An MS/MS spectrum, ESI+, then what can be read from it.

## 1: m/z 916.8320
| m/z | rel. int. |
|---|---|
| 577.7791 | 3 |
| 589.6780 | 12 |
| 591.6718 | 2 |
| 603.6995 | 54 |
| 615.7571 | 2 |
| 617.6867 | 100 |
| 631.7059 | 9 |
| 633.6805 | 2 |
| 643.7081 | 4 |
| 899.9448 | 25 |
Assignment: Ion formula probably C58H110NO6+. This scan alone may not settle the call. Retention 71.6 min.

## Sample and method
Organism: Homo sapiens
MS platform: LTQ Orbitrap Velos
Method: lipidomics, positive mode
Treatment: mock infection
Material: Calu-3 2B4 cells
Time: 0 hours
Title: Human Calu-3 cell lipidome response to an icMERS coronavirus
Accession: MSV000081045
